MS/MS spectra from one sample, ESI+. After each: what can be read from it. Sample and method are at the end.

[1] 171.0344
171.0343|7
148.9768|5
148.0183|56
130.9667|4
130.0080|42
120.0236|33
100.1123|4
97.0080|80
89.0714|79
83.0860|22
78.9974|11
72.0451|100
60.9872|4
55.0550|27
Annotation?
No confident match or formula. Retention time: 7.5 min.

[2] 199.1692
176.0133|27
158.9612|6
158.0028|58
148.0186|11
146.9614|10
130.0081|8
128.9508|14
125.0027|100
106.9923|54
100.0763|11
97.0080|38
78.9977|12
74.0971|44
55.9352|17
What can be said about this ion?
Tentative composition C12H23O2+. This spectrum alone may not be enough to confirm it. Much of the strong signal is not assigned to this ion. Retention time: 6.9 min.

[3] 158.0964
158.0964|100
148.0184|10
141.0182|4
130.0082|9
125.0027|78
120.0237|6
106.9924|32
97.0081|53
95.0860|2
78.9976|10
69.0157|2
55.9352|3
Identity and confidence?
Tentative composition C11H12N+. May be an in-source fragment. Much of the strong signal is not assigned to this ion. Retention time: 7.0 min.

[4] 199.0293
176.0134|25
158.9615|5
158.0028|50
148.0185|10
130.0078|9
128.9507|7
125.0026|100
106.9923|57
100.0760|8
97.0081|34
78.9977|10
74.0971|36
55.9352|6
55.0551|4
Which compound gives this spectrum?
Not annotated. Retention time: 7.4 min.

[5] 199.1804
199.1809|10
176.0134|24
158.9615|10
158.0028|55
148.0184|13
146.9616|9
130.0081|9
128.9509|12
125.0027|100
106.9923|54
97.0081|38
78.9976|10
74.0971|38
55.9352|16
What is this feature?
Tentative composition C11H23N2O+. Much of the strong signal is not assigned to this ion. Retention time: 7.3 min.

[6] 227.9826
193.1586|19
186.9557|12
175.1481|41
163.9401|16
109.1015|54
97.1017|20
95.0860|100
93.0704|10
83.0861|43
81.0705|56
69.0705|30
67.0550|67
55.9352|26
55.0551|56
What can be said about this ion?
Not annotated. Retention time: 7.3 min.

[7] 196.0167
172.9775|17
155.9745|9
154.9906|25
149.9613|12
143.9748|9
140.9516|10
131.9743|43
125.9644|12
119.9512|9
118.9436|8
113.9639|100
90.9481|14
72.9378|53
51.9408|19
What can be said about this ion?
Reads as inorganic or metal-containing ion. Confidence 0.80. Retention time: 7.3 min.

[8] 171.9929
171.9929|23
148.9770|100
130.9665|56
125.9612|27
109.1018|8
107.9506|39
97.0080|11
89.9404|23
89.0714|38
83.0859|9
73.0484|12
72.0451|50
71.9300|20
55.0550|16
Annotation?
Reads as inorganic or metal-containing ion. Confidence 0.80. Retention time: 7.1 min.

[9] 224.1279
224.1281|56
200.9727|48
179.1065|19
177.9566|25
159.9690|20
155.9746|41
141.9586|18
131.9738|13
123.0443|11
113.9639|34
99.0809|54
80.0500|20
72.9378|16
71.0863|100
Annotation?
Tentative composition C12H18NO3+. Retention time: 7.1 min.

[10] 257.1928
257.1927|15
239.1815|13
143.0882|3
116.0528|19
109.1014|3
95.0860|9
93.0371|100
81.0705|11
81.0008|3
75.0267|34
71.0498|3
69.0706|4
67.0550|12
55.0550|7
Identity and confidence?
Reads as aluminium adduct ion (AlC13H28NO2+). Confidence 0.63. Retention time: 7.2 min.

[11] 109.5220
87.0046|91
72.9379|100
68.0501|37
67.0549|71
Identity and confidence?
Reads as inorganic or metal-containing ion. A better scan would help confirm this. Confidence 0.78. Retention time: 7.4 min.

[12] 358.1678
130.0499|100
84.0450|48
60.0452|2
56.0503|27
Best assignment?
Ranked ion formulas (unconfirmed): C17H28NO5S+ (score 0.83, explains 96%). Under C17H28NO5S+: fragments: 130.0499 C5H8NO3+, 84.0450 C4H6NO+, 56.0503 C3H6N+. Retention time: 7.4 min.

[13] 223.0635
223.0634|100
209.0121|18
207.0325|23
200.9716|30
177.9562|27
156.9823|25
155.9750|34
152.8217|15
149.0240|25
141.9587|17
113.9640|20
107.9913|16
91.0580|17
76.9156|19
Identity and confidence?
Reads as inorganic or metal-containing ion. A better scan would help confirm this. Confidence 0.78. Retention time: 7.5 min.

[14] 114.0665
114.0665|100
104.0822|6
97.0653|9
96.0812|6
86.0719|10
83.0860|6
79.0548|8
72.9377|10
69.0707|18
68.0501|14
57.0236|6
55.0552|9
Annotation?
Ion formula C4H8N3O+; adduct and structure open. Retention time: 7.3 min.

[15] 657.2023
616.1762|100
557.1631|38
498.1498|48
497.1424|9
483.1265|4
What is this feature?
Ranked ion formulas (unconfirmed): C42H29N2O6+ (score 0.15, explains 100%). Retention time: 7.1 min.

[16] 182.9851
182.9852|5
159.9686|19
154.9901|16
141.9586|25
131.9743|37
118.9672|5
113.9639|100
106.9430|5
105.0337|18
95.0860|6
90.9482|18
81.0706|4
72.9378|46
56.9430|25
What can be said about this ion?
Reads as inorganic or metal-containing ion. Confidence 0.80. Retention time: 6.9 min.

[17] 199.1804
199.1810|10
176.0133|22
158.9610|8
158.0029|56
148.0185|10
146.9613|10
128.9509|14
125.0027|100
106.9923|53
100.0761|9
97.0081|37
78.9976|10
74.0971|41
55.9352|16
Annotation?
Tentative composition C11H23N2O+. A better scan would help confirm this. Much of the strong signal is not assigned to this ion. Retention time: 6.9 min.

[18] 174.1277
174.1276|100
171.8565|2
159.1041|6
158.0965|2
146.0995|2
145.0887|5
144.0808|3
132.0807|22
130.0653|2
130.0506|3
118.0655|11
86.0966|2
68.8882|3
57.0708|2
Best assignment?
Likely 2,2,4-Trimethyl-1,2-dihydroquinoline, CC1=CC(C)(C)Nc2ccccc21 (C12H15N, [M+H]+). Likely class: Quinolines and derivatives. Confidence 0.86. Retention time: 7.1 min.
Annotated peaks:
m/z 57.0708 C4H9+
m/z 86.0966 C5H12N+ (C7H4 lost)
m/z 118.0655 C8H8N+ (C4H8 lost)
m/z 130.0653 C9H8N+ (C3H8 lost)
m/z 132.0807 C9H10N+ (C3H6 lost)
m/z 144.0808 C10H10N+ (C2H6 lost)
m/z 145.0887 C10H11N+•
m/z 158.0965 C11H12N+ (CH4 lost)
m/z 159.1041 C11H13N+•
m/z 174.1276 C12H16N+ (precursor)
Structure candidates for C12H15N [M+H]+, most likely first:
2,2,4-Trimethyl-1,2-dihydroquinoline, CC1=CC(C)(C)Nc2ccccc21, p=0.86
other, p=0.14

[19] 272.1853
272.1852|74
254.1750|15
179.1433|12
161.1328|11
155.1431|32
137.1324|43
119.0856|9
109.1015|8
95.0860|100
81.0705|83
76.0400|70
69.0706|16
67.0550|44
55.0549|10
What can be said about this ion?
Tentatively the lipid FA 12:1;O amide of glycine (C14H25NO4, [M+H]+). Confidence 0.65. Retention time: 7.3 min.
Annotated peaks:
m/z 55.0549 C4H7+
m/z 67.0550 C5H7+
m/z 69.0706 C5H9+
m/z 76.0400 C2H6NO2+
m/z 81.0705 C6H9+
m/z 95.0860 C7H11+
m/z 109.1015 C8H13+
m/z 119.0856 C9H11+
m/z 137.1324 C10H17+
m/z 155.1431 C10H19O+
m/z 161.1328 C12H17+
m/z 179.1433 C12H19O+ (C2H7NO3 lost)
m/z 254.1750 C14H24NO3+ (H2O lost)
m/z 272.1852 C14H26NO4+ (precursor)

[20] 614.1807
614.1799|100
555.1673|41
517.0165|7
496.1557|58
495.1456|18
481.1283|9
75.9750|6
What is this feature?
Ranked ion formulas (unconfirmed): C37H28NO8+ (score 0.14, explains 80%). Retention time: 7.1 min.

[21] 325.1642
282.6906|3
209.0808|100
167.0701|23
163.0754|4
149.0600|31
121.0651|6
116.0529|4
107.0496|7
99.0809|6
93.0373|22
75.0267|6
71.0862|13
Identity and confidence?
Tentative composition C17H25O6+. Confidence 0.53. Retention time: 7.2 min.
Annotated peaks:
m/z 71.0862 C5H11+
m/z 99.0809 C6H11O+
m/z 107.0496 C7H7O+
m/z 121.0651 C8H9O+
m/z 149.0600 C9H9O2+
m/z 163.0754 C10H11O2+
m/z 167.0701 C9H11O3+
m/z 209.0808 C11H13O4+
Structure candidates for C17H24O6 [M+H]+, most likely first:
CCC(C)(C)C(=O)OCCC(=O)OC1C2CC3C(=O)OC1C3C2, p=0.09
CCC(C)(C)C(=O)OC1C2OC(=O)C3C2CC1C3(C)C(=O)OC, p=0.04
CCC(C)(C)C(=O)OC12CC3CC(C(=O)O)(CC(C1)C(=O)O3)C2, p=0.04
other, p=0.83

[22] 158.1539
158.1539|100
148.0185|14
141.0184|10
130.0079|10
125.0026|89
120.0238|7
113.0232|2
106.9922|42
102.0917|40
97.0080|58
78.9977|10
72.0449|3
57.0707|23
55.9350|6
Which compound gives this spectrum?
C9H20NO+; most likely C9H19NO as [M+H]+. No structure assigned. Retention time: 7.5 min.

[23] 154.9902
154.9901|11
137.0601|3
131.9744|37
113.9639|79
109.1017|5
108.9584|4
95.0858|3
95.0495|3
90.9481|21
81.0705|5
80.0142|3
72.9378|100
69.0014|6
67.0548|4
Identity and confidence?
Reads as inorganic or metal-containing ion. Confidence 0.80. Retention time: 7.1 min.

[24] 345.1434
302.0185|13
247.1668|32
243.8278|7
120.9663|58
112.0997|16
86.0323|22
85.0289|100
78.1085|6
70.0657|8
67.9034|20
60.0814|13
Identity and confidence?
Tentative composition C14H27NaO6P+. A better scan would help confirm this. Retention time: 7.4 min.

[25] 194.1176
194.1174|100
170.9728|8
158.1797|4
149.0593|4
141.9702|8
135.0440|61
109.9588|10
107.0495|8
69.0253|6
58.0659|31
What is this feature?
[M]+ of C11H16NO2; best candidate, uncertain: (4-carboxyphenyl)methyl-trimethylazanium, C[N+](C)(C)Cc1ccc(C(=O)O)cc1. Confidence 0.55. Retention time: 7.4 min.
Annotated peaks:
m/z 58.0659 C3H8N+
m/z 107.0495 C7H7O+ (C4H9NO lost)
m/z 135.0440 C8H7O2+ (C3H9N lost)
m/z 149.0593 C9H9O2+ (C2H7N lost)
m/z 194.1174 C11H16NO2+ (precursor)
Structure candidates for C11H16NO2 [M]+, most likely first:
(4-carboxyphenyl)methyl-trimethylazanium, C[N+](C)(C)Cc1ccc(C(=O)O)cc1, p=0.55
(3-carboxyphenyl)methyl-trimethylazanium, C[N+](C)(C)Cc1cccc(C(=O)O)c1, p=0.06
other, p=0.39

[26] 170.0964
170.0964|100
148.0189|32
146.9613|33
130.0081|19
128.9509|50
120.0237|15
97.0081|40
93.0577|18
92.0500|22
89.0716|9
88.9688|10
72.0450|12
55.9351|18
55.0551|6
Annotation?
Tentative composition C12H12N+. Much of the strong signal is not assigned to this ion. Retention time: 7.0 min.

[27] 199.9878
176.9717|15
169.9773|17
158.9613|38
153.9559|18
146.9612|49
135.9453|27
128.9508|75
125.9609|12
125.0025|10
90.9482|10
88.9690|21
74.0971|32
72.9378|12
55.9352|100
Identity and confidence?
Reads as inorganic or metal-containing ion. Confidence 0.80. Retention time: 7.4 min.

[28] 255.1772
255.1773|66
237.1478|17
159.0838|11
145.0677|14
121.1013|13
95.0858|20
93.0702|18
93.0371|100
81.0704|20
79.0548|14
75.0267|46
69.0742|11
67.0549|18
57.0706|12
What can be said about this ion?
Ranked ion formulas (unconfirmed): C15H27OS+ (score 0.59, explains 75%). Under C15H27OS+: peaks explained: 159.0838 C8H15OS+, 145.0677 C7H13OS+, 121.1013 C9H13+, 95.0858 C7H11+, 93.0702 C7H9+, 93.0371 C3H9OS+, 81.0704 C6H9+, 79.0548 C6H7+, 75.0267 C3H7S+, 67.0549 C5H7+, 57.0706 C4H9+. Retention time: 7.5 min.

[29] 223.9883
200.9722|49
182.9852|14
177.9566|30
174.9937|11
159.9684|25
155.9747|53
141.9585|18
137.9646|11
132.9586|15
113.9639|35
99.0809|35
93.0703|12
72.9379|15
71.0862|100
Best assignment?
Reads as inorganic or metal-containing ion. Confidence 0.80. Retention time: 7.0 min.

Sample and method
Source: Mus musculus domesticus
Instrument: Q Exactive
Material: serum
Title: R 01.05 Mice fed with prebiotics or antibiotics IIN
Keywords: Mice serum, antibiotics, prebiotics
